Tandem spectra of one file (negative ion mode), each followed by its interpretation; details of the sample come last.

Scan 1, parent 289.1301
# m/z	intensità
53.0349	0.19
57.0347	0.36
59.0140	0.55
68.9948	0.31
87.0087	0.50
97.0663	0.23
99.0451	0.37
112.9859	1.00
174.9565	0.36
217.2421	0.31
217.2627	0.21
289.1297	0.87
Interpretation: Ion formula probably C13H21O7-. This ion alone may not settle the call. Retention 12.8 min. Collision energy 28.

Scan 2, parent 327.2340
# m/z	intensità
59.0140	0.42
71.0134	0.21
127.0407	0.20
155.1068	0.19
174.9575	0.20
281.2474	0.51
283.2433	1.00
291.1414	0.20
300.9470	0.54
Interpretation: Losses from the precursor: CO2 to 283.2433. By mass alone: 127.0407 C6H7O3-, 71.0134 C3H3O2-, 59.0140 C2H3O2-. The spectrum may be mixed. Retention 12.9 min. Collision energy 28.

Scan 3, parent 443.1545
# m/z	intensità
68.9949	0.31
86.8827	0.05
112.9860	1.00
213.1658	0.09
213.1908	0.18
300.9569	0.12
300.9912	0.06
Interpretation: Ion formula probably C18H28NaO11-. This ion alone may not settle the call. (p = 0.51). Retention 12.8 min. Collision energy 28.
Fragment ions: 213.1658 C16H21- | 112.9860 C2H2NaO4- | 68.9949 CH2NaO2-

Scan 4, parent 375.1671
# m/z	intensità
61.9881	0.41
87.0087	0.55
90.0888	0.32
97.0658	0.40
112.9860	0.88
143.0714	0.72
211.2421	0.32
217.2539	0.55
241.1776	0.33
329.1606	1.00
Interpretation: Ion formula probably C17H27O9-. This scan alone may not settle the call. Much of the strong signal is not assigned to this ion. Retention 12.7 min. Collision energy 28.

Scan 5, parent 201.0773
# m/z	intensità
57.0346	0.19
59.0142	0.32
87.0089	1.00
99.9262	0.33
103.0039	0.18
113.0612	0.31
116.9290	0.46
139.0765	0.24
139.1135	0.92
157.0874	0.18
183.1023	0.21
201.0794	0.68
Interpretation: Ion formula probably C9H13O5-. This spectrum alone may not be enough to confirm it. (p = 0.70) The spectrum may be mixed. Retention 13.0 min. Collision energy 28.
Fragment ions: 201.0794 C9H13O5- precursor | 157.0874 C8H13O3- (CO2 lost) | 139.0765 C8H11O2- (CH2O3 lost) | 113.0612 C6H9O2- (C3H4O3 lost) | 103.0039 C3H3O4- (C6H10O lost) | 87.0089 C3H3O3- (C6H10O2 lost) | 59.0142 C2H3O2- (C7H10O3 lost) | 57.0346 C3H5O- (C6H8O4 lost)

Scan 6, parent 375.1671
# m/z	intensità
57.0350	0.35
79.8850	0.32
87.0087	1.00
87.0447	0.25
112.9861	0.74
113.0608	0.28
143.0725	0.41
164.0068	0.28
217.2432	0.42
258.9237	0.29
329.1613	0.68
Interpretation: Ion formula C17H27O9-; adduct and structure open. This scan alone may not settle the call. (p = 0.92) The spectrum may be mixed. Retention 13.0 min. Collision energy 28.
Fragment ions: 329.1613 C16H25O7- (CH2O2 lost) | 143.0725 C7H11O3- | 113.0608 C6H9O2- | 87.0447 C4H7O2- | 87.0087 C3H3O3- | 57.0350 C3H5O-

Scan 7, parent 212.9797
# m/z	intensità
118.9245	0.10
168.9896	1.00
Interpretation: [M-H]- of C4HF7O2; best candidate, uncertain: PFBA, O=C(O)C(F)(F)C(F)(F)C(F)(F)F. Class: Alkyl halides. (p = 0.57). Retention 12.7 min. Collision energy 28.
Fragment ions: 168.9896 C3F7- (CO2 lost)
Structure candidates for C4HF7O2 [M-H]-, most likely first: PFBA, O=C(O)C(F)(F)C(F)(F)C(F)(F)F, p=0.57 | other, p=0.43

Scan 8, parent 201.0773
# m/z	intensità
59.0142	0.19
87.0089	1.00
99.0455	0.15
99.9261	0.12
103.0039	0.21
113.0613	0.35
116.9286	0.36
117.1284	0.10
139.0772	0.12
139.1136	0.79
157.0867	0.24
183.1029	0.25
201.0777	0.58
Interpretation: Ion formula probably C9H13O5-. This scan alone may not settle the call. (p = 0.83) The spectrum may be mixed. Retention 12.8 min. Collision energy 28.
Fragment ions: 201.0777 C9H13O5- precursor | 157.0867 C8H13O3- (CO2 lost) | 139.0772 C8H11O2- (CH2O3 lost) | 113.0613 C6H9O2- (C3H4O3 lost) | 103.0039 C3H3O4- (C6H10O lost) | 99.0455 C5H7O2- (C4H6O3 lost) | 87.0089 C3H3O3- (C6H10O2 lost) | 59.0142 C2H3O2- (C7H10O3 lost)

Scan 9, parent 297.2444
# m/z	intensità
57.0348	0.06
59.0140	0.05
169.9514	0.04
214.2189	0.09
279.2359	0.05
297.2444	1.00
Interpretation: Ion formula probably C18H33O3-. Retention 12.7 min. Collision energy 28.

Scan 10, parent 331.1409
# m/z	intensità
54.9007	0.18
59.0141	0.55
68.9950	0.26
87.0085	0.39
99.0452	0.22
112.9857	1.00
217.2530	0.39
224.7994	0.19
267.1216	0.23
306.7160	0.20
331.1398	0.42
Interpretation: Ion formula probably C15H23O8-. This scan alone may not settle the call. The spectrum may be mixed. Retention 12.9 min. Collision energy 28.

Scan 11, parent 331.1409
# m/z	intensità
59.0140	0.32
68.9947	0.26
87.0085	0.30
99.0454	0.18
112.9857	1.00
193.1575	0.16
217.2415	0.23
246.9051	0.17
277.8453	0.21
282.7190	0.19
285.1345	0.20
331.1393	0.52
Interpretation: Losses from the precursor: CH2O2 to 285.1345. By mass alone: 99.0454 C5H7O2-, 87.0085 C3H3O3-, 59.0140 C2H3O2-. Retention 12.7 min. Collision energy 28.

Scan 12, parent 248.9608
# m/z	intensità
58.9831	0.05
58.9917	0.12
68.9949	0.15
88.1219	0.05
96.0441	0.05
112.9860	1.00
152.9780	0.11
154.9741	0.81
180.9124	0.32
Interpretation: Reads as inorganic or metal-containing ion. (p = 0.80). Retention 13.0 min. Collision energy 28.

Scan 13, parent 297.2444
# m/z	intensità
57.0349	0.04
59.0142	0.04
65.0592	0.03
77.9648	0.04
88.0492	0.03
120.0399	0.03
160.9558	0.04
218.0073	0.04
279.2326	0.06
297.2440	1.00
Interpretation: Ion formula C18H33O3-; adduct and structure open. Retention 13.0 min. Collision energy 28.

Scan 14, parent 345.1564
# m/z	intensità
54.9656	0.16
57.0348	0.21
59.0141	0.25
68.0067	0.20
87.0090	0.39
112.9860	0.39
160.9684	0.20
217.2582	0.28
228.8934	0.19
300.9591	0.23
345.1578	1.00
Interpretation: Ion formula probably C16H25O8-. This scan alone may not settle the call. Retention 13.0 min. Collision energy 28.

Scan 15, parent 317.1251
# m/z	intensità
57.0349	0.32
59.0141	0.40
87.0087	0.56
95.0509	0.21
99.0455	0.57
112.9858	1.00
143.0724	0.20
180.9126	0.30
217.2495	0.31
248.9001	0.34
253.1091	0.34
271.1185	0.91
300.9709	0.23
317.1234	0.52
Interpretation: Ion formula C14H21O8-; adduct and structure open. This ion alone may not settle the call. (p = 0.91). Retention 12.7 min. Collision energy 28.
Fragment ions: 317.1234 C14H21O8- precursor | 271.1185 C13H19O6- (CH2O2 lost) | 253.1091 C13H17O5- (CH2O2 + H2O lost) | 143.0724 C7H11O3- (C7H10O5 lost) | 99.0455 C5H7O2- | 95.0509 C6H7O- | 87.0087 C3H3O3- | 59.0141 C2H3O2- | 57.0349 C3H5O-

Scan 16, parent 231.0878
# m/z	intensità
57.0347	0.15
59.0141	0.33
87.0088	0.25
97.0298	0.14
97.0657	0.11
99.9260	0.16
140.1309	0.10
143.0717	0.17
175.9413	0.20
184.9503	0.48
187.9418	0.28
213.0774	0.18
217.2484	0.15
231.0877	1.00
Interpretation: Ion formula C10H15O6-; adduct and structure open. This scan alone may not settle the call. Retention 12.9 min. Collision energy 28.

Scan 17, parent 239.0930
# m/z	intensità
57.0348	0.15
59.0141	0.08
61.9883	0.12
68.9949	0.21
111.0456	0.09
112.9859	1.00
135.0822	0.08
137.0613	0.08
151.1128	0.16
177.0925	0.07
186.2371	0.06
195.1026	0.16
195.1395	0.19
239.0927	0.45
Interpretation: Ion formula C12H15O5-; adduct and structure open. This ion alone may not settle the call. Much of the strong signal is not assigned to this ion. The spectrum may be mixed. Retention 13.0 min. Collision energy 28.

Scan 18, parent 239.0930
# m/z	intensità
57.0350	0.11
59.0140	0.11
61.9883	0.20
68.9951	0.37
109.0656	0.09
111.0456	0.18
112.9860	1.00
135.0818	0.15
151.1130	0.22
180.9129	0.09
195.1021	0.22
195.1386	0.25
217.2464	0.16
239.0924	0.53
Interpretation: Ion formula C12H15O5-; adduct and structure open. This ion alone may not settle the call. Much of the strong signal is not assigned to this ion. The spectrum may be mixed. Retention 12.9 min. Collision energy 28.

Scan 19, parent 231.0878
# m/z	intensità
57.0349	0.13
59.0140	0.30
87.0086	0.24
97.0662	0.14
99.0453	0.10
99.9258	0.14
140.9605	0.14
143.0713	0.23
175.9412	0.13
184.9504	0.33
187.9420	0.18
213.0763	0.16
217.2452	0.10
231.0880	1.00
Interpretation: Ion formula C10H15O6-; adduct and structure open. This scan alone may not settle the call. (p = 0.97). Retention 12.7 min. Collision energy 28.
Fragment ions: 231.0880 C10H15O6- precursor | 213.0763 C10H13O5- (H2O lost) | 143.0713 C7H11O3- (C3H4O3 lost) | 99.0453 C5H7O2- (C5H8O4 lost) | 97.0662 C6H9O- (C4H6O5 lost) | 87.0086 C3H3O3- (C7H12O3 lost) | 59.0140 C2H3O2- (C8H12O4 lost) | 57.0349 C3H5O- (C7H10O5 lost)

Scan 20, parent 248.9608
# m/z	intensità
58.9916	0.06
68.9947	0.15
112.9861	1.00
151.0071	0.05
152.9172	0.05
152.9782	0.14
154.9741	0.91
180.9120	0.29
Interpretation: Reads as inorganic or metal-containing ion. (p = 0.80). Retention 12.8 min. Collision energy 28.

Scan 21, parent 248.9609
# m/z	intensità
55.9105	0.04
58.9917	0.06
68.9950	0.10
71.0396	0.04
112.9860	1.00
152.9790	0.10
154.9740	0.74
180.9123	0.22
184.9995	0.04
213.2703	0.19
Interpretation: Reads as inorganic or metal-containing ion. (p = 0.80). Retention 12.9 min. Collision energy 28.

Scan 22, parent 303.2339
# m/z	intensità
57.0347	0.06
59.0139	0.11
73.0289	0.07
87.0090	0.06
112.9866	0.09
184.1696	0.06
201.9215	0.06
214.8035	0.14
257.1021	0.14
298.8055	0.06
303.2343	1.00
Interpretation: Ion formula C20H31O2-; adduct and structure open. This scan alone may not settle the call. The spectrum may be mixed. Retention 12.9 min. Collision energy 28.

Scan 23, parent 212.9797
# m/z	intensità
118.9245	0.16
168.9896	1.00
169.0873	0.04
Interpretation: [M-H]- of C4HF7O2; best candidate, uncertain: PFBA, O=C(O)C(F)(F)C(F)(F)C(F)(F)F. Class: Alkyl halides. (p = 0.57). Retention 13.0 min. Collision energy 28.
Fragment ions: 168.9896 C3F7- (CO2 lost)
Structure candidates for C4HF7O2 [M-H]-, most likely first: PFBA, O=C(O)C(F)(F)C(F)(F)C(F)(F)F, p=0.57 | other, p=0.43

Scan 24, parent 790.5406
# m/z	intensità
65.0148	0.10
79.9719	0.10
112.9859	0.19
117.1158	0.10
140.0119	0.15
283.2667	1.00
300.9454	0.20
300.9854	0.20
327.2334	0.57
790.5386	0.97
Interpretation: Ion formula C45H77NO8P-; adduct and structure open. Retention 13.0 min. Collision energy 28.

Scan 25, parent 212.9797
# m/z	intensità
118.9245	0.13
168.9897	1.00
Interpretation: [M-H]- of C4HF7O2; best candidate, uncertain: PFBA, O=C(O)C(F)(F)C(F)(F)C(F)(F)F. Class: Alkyl halides. (p = 0.57). Retention 12.9 min. Collision energy 28.
Fragment ions: 168.9897 C3F7- (CO2 lost)
Structure candidates for C4HF7O2 [M-H]-, most likely first: PFBA, O=C(O)C(F)(F)C(F)(F)C(F)(F)F, p=0.57 | other, p=0.43

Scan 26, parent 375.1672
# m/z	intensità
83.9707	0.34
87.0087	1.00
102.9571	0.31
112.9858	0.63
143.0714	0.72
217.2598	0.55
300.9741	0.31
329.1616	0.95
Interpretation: Ion formula probably C17H27O9-. This scan alone may not settle the call. (p = 0.78) The spectrum may be mixed. Retention 12.9 min. Collision energy 28.
Fragment ions: 329.1616 C16H25O7- (CH2O2 lost) | 143.0714 C7H11O3- | 87.0087 C3H3O3-

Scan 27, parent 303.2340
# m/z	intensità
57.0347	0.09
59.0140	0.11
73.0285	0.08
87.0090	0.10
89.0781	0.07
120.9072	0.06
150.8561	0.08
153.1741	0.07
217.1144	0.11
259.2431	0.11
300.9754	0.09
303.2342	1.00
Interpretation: Ion formula probably C20H31O2-. This scan alone may not settle the call. The spectrum may be mixed. Retention 12.7 min. Collision energy 28.

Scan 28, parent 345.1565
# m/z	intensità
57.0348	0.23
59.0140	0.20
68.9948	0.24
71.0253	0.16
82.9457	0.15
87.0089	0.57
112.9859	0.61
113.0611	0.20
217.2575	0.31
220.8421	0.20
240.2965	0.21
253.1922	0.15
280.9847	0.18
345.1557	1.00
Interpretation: Ion formula probably C16H25O8-. This spectrum alone may not be enough to confirm it. Much of the strong signal is not assigned to this ion. Retention 12.7 min. Collision energy 28.

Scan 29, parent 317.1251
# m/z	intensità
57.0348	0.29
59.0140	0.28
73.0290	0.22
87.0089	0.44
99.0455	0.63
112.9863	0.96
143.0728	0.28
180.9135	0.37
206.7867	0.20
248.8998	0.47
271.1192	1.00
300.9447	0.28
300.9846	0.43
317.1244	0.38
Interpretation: Ion formula probably C14H21O8-. This spectrum alone may not be enough to confirm it. Retention 12.9 min. Collision energy 28.

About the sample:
Organism: Mus musculus
Acquired on: Thermo Q Exactive HF hybrid Orbitrap
Study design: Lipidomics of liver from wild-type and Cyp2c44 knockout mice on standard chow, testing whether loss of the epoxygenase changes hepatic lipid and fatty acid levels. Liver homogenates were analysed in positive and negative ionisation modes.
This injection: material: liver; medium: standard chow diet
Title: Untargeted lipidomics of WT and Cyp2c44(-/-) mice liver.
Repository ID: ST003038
